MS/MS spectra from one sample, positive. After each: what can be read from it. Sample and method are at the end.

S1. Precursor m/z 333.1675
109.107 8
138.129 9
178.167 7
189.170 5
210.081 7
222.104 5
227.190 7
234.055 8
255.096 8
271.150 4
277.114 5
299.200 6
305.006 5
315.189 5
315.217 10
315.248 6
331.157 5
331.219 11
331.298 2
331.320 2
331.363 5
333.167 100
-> Best ion formula, uncertain: C17H26NaO5+. Another ion of the same compound would help confirm this. Eluted at 4.8 min.

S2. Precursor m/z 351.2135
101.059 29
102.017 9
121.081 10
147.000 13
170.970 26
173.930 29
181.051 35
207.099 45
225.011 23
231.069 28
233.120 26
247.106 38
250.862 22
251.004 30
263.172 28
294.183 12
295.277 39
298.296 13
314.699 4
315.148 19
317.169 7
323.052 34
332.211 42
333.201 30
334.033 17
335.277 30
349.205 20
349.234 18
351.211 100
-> Mass differences fit H2O to 333.201. Fragments with one fitting formula: 102.017 C3H4NO3+. No formula scored well. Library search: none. Eluted at 5.0 min.

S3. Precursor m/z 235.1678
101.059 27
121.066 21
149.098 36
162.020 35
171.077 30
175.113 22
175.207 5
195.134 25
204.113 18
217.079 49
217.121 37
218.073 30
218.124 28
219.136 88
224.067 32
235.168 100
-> Best ion formula, uncertain: C13H24NaO2+. Another ion of the same compound would help confirm this. Eluted at 5.0 min.

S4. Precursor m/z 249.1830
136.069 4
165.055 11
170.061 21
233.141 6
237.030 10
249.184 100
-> Best ion formula, uncertain: C14H26NaO2+. Another ion of the same compound would help confirm this. Eluted at 5.2 min.

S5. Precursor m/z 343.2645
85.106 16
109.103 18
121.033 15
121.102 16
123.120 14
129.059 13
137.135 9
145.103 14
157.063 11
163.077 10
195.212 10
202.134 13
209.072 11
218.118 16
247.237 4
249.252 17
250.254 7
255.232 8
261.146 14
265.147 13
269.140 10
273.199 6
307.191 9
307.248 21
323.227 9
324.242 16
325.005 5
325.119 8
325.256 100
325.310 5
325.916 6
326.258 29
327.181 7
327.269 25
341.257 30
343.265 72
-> Best ion formula, uncertain: C23H35O2+. Eluted at 5.2 min.

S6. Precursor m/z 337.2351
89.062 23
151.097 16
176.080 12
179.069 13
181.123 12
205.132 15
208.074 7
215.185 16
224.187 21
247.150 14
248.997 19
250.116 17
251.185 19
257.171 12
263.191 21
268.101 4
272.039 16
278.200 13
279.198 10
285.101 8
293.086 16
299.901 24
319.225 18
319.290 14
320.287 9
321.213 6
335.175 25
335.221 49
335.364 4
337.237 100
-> Best ion formula, uncertain: C18H34NaO4+. Another ion of the same compound would help confirm this. Eluted at 5.2 min.

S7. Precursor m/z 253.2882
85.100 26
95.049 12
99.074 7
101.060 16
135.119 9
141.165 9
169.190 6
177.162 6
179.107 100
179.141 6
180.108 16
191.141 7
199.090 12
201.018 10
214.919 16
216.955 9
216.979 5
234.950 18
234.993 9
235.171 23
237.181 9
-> Fragments with one fitting formula: 141.165 C10H21+, 85.100 C6H13+. No formula scored well. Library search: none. Eluted at 5.3 min.

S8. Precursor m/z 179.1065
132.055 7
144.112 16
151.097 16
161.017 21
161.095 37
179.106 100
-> C11H15O2+; most likely C11H14O2 as [M+H]+. No structure assigned. Eluted at 5.3 min.

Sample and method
Instrument: maXis
Run type: blank
Method: C18 reverse phase, ESI positive, maXis
Project: Shiseido skin samples
Repository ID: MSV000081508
